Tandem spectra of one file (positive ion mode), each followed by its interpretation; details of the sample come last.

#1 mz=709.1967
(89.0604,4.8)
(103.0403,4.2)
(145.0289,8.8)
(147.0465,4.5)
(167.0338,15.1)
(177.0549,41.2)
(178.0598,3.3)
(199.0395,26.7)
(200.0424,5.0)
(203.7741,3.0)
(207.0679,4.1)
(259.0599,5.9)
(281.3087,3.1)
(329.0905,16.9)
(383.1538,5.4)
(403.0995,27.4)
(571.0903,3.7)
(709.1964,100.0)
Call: [M+Na]+ of C30H38O18; a weak lead is COc1cc(C=CC(=O)OCC2OC(COC(C)=O)(OC3OC(COC(C)=O)C(OC(C)=O)C(O)C3OC(C)=O)C(O)C2O)ccc1O or something close to it. Class: Carboxylic acids and derivatives. Retention time: 3.2 min.
Structure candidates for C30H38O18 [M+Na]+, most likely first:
COc1cc(C=CC(=O)OC2C(O)C(CO)OC2(COC(C)=O)OC2OC(COC(C)=O)C(O)C(OC(C)=O)C2OC(C)=O)ccc1O: 0.19
COc1cc(C=CC(=O)OCC2OC(COC(C)=O)(OC3OC(COC(C)=O)C(OC(C)=O)C(O)C3OC(C)=O)C(O)C2O)ccc1O: 0.17
other: 0.64

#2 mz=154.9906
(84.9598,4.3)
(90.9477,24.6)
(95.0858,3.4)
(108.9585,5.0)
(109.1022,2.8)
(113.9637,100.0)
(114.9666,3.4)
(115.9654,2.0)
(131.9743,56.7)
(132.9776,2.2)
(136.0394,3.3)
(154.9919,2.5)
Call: Likely inorganic or metal-containing ion. Retention time: 3.2 min.

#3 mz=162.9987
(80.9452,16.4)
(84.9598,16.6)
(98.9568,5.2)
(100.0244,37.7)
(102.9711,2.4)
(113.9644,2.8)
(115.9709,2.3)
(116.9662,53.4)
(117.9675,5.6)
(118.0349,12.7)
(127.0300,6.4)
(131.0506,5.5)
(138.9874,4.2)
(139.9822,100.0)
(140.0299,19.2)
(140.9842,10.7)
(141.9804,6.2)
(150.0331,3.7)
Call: Likely inorganic or metal-containing ion. This scan alone may not settle the call. Retention time: 3.2 min.

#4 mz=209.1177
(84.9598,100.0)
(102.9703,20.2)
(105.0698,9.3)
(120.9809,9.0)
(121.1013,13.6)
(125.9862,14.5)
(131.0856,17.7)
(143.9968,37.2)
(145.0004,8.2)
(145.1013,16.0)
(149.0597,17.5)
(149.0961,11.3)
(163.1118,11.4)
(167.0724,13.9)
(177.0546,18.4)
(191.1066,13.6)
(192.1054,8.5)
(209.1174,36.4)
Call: Mass differences fit H2O to 191.1066, CH2O2 to 163.1118, C2H4O2 to 149.0961, CH2O2 + H2O to 145.1013. The ion is C12H17O3+. Some main peaks are unassigned, so the spectrum may be mixed. Retention time: 3.3 min.

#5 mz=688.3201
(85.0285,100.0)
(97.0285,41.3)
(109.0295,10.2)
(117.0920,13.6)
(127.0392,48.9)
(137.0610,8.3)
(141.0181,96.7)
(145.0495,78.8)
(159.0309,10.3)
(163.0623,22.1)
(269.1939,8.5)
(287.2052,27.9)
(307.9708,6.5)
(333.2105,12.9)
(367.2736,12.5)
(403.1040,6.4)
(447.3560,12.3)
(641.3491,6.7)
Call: Tentative composition C32H50NO15+. Retention time: 3.1 min.

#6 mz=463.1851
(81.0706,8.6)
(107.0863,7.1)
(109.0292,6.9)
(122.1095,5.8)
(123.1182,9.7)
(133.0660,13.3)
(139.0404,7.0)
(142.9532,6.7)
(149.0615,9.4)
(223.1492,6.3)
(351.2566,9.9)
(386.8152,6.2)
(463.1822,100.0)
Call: The ion is C24H28N2NaO6+. Another ion of the same compound would help confirm this. Retention time: 3.2 min.

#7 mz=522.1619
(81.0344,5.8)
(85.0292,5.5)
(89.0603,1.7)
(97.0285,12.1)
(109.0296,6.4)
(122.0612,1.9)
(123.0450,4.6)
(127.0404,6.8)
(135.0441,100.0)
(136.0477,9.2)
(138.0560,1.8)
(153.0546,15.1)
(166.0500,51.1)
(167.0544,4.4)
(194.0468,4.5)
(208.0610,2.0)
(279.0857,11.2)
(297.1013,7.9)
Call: Small ions: 97.0285 C5H5O2+, 85.0292 C4H5O2+. Retention time: 3.1 min.

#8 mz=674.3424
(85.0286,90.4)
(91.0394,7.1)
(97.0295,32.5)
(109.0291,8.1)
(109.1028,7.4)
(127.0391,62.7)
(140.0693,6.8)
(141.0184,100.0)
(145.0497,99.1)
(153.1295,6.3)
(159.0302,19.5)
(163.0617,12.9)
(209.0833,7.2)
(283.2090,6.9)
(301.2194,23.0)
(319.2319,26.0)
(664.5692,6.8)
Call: C32H52NO14+; most likely C32H48O14 as [M+NH4]+. No structure assigned. Retention time: 3.1 min.

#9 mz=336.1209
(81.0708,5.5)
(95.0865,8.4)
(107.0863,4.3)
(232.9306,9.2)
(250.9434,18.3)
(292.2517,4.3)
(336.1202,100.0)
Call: The ion is C18H19NNaO4+. Another ion of the same compound would help confirm this. Retention time: 3.1 min.

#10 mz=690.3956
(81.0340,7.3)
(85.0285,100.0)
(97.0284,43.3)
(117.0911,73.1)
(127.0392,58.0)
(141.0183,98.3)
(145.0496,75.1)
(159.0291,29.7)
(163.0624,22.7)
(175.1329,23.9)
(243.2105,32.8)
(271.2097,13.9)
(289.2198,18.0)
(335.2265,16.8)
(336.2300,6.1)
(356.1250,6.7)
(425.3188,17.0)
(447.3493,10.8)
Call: Small ions: 127.0392 C6H7O3+, 117.0911 C6H13O2+, 97.0284 C5H5O2+, 85.0285 C4H5O2+, 81.0340 C5H5O+. Retention time: 3.3 min.

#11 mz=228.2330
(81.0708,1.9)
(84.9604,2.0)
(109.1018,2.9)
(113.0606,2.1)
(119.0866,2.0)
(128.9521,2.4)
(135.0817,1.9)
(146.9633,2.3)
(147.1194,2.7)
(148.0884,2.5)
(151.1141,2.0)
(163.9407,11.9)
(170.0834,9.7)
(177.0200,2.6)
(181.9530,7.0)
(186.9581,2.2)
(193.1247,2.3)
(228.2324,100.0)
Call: Tentative composition C14H30NO+. Retention time: 3.2 min.

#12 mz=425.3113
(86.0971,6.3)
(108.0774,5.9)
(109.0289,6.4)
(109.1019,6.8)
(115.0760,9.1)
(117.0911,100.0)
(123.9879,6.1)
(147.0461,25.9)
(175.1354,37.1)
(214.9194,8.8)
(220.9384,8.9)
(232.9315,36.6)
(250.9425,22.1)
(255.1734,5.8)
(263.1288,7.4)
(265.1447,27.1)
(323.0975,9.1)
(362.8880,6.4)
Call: [M+H]+ of C21H44O8; best candidate, uncertain: PPG (7), CC(O)COC(C)COC(C)COC(C)COC(C)COC(C)COC(C)CO. Retention time: 3.1 min.

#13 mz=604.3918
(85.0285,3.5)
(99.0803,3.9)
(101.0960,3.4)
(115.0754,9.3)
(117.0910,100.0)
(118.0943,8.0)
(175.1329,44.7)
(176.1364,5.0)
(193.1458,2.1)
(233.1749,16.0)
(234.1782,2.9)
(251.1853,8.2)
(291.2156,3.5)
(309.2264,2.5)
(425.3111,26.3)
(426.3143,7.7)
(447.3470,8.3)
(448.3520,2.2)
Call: C27H58NO13+; most likely C27H54O13 as [M+NH4]+. No structure assigned. Retention time: 3.1 min.
Structure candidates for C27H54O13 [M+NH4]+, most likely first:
CC(O)COC(C)COC(C)COC(C)COC(C)COC(C)COC(C)COC1OC(CO)C(O)C(O)C1O (in silico): 0.14
CC(CO)OCC(C)OCC(C)OCC(C)OCC(C)OCC(C)OCC(C)OC1OC(CO)C(O)C(O)C1O (in silico): 0.04
other: 0.82

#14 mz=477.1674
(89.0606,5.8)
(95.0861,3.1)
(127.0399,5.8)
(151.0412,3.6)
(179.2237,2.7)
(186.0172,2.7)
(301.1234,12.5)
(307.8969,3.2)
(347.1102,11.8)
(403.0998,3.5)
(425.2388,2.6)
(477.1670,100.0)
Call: Small ions: 95.0861 C7H11+, 89.0606 C4H9O2+. Tentative formulas, best first: C21H30N2NaO7S+ (score 0.14, explains 71%). Retention time: 3.1 min.

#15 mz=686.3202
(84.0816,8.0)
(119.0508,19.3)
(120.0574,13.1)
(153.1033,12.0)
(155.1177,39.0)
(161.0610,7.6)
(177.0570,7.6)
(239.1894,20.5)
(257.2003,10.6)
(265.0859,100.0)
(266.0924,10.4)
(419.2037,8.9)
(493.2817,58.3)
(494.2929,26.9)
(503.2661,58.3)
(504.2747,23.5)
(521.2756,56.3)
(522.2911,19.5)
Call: Small ions: 84.0816 C5H10N+. Retention time: 3.2 min.

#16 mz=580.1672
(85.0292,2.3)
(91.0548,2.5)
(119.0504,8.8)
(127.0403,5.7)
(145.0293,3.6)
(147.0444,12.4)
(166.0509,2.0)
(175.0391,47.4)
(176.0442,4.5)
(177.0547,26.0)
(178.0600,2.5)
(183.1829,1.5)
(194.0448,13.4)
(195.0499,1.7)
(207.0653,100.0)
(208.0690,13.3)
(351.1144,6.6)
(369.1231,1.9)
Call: C26H30NO14+; most likely C26H29NO14 as [M+H]+. No structure assigned. Class: Cinnamic acids and derivatives. Retention time: 3.2 min.

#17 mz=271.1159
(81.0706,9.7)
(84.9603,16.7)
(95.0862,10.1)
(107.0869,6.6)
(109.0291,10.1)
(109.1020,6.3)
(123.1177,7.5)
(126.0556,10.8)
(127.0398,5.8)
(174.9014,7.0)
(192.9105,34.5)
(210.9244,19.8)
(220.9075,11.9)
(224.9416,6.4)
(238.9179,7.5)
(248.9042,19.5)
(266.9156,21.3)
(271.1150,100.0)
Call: Likely inorganic or metal-containing ion. Retention time: 3.3 min.

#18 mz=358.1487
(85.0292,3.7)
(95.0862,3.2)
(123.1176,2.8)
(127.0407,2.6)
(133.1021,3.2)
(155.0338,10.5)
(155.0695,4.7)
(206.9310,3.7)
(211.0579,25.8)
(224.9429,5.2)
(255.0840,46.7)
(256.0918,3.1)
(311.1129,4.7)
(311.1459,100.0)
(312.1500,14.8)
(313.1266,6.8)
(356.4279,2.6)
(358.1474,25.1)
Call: Tentative formulas, best first: C20H24NO3S+ (score 0.12, explains 61%). Retention time: 3.2 min.

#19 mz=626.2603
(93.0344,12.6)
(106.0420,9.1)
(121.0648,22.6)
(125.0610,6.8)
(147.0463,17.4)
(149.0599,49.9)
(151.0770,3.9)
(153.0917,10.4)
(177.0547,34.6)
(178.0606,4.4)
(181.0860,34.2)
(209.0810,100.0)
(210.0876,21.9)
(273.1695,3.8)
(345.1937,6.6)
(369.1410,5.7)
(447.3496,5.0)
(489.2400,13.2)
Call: Tentative composition C33H40NO11+. Retention time: 3.2 min.

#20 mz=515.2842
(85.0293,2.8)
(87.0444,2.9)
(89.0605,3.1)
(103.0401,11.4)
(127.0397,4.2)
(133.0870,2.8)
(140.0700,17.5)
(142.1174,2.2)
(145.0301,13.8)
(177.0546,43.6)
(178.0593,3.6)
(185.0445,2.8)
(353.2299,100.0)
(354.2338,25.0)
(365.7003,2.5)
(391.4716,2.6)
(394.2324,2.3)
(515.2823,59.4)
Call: Mass differences fit C6H10O5 to 353.2299. Tentative composition C24H44NaO10+. This scan alone may not settle the call. Retention time: 3.3 min.

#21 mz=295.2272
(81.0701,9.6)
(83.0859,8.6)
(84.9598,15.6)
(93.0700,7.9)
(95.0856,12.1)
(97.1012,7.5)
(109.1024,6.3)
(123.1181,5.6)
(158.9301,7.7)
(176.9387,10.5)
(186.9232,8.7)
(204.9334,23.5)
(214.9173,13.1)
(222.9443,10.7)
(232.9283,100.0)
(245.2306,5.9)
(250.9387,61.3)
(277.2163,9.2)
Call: Tentative composition C18H31O3+. This spectrum alone may not be enough to confirm it. Some main peaks are unassigned, so the spectrum may be mixed. Retention time: 3.3 min.

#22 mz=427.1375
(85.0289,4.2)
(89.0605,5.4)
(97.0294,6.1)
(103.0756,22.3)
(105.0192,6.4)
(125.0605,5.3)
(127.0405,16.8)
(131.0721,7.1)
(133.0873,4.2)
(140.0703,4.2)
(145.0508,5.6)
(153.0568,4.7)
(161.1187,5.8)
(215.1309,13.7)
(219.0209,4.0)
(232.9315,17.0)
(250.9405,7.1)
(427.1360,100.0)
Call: Small ions: 125.0605 C7H9O2+, 103.0756 C5H11O2+, 89.0605 C4H9O2+, 85.0289 C4H5O2+. Retention time: 3.2 min.

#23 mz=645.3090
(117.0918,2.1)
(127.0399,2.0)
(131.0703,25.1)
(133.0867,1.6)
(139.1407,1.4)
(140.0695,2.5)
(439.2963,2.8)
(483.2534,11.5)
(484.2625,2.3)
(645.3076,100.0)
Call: Mass differences fit C6H10O5 to 483.2534. Small ions: 133.0867 C6H13O3+, 131.0703 C6H11O3+, 117.0918 C6H13O2+. Retention time: 3.2 min.

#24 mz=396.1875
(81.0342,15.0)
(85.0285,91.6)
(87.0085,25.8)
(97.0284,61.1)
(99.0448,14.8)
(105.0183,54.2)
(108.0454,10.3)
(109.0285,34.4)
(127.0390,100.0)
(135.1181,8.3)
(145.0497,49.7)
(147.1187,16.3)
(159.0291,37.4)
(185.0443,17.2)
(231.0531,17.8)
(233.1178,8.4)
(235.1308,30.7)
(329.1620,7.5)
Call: C16H30NO10+; most likely C16H26O10 as [M+NH4]+. No structure assigned. Retention time: 3.1 min.
Structure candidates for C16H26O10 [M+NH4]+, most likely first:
CCCCCCC(=O)OC1OC(COC(=O)CC(=O)O)C(O)C(O)C1O (in silico): 0.15
other: 0.85

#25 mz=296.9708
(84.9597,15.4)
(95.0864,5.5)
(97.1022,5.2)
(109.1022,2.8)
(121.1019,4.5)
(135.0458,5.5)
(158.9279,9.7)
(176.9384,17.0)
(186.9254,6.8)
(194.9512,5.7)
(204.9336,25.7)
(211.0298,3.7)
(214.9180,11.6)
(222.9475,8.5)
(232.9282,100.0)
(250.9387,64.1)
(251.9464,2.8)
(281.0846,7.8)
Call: Likely inorganic or metal-containing ion. Retention time: 3.2 min.

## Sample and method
Source: Zea mays
Mass spectrometer: Q-Exactive
Preparation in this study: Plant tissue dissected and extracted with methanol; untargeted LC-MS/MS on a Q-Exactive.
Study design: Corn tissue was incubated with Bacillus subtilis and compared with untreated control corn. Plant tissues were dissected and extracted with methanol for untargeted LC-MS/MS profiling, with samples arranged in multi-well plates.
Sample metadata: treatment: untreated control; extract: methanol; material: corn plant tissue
Title: Corn-Bacillus Interaction V
